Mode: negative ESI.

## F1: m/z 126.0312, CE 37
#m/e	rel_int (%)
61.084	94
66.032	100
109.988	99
Tentative composition C4H4N3O2-. The spectrum may be mixed. RT 54.0 min.

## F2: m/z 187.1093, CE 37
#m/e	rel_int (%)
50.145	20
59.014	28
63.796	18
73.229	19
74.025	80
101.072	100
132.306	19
C8H15N2O3-; most likely C8H16N2O3 as [M-H]-. No structure assigned. Class: Carboxylic acids and derivatives. (p = 0.98). RT 53.4 min.

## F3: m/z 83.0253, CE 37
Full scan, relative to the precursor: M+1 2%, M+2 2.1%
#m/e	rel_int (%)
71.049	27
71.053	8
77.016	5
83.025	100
Tentative composition C3H3N2O-. RT 53.6 min.

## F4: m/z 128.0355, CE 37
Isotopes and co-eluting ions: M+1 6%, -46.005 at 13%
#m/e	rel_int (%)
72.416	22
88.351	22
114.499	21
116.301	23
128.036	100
Tentative composition C5H6NO3-. This ion alone may not settle the call. RT 52.7 min.

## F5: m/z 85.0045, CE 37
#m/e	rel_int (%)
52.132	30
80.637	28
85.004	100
The ion is C2HN2O2-. A better scan would help confirm this. RT 51.7 min.

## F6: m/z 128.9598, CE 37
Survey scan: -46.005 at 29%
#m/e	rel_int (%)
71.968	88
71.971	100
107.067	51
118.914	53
Reads as inorganic or metal-containing ion. (p = 0.65). RT 51.5 min.

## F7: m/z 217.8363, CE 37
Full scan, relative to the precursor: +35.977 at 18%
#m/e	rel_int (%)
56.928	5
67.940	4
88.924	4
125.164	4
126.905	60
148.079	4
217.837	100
Reads as inorganic or metal-containing ion. (p = 0.65). RT 53.7 min.

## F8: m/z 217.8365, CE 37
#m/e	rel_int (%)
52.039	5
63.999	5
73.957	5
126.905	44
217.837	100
Reads as inorganic or metal-containing ion. (p = 0.65). RT 52.4 min.

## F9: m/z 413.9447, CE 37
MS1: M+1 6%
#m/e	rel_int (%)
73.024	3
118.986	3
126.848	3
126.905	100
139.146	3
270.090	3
Reads as inorganic or metal-containing ion. (p = 0.65). RT 51.7 min.

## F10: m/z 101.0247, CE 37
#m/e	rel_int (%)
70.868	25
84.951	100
Tentative composition C4H5O3-. This ion alone may not settle the call. The spectrum may be mixed. RT 51.2 min.

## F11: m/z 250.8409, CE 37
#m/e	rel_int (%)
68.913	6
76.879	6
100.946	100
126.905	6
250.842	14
Reads as inorganic or metal-containing ion. (p = 0.65). RT 51.4 min.

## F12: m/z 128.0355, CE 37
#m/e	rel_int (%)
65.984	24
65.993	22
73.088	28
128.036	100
Tentative composition C5H6NO3-. RT 54.3 min.

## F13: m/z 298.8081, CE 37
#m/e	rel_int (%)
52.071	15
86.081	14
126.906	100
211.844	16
Reads as inorganic or metal-containing ion. (p = 0.65). RT 51.0 min.

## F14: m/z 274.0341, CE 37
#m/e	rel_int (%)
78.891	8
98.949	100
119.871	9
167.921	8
Reads as inorganic or metal-containing ion. (p = 0.65). RT 54.1 min.

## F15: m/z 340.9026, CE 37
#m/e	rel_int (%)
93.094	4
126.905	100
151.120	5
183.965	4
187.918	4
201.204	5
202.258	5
Reads as inorganic or metal-containing ion. (p = 0.65). RT 52.5 min.

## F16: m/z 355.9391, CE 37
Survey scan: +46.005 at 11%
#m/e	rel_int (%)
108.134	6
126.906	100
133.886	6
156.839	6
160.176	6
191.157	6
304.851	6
Reads as inorganic or metal-containing ion. (p = 0.65). RT 52.6 min.

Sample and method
Species: Mus musculus
MS platform: Thermo Q Exactive Plus Orbitrap
Genotype: wild type
Treatment: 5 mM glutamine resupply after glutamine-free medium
Material: primary hepatocytes
Time: 60 min after glutamine
This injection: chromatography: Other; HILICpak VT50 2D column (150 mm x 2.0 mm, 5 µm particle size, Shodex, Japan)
Title: GLS2KO vs WT mouse hepatocytes
Accession: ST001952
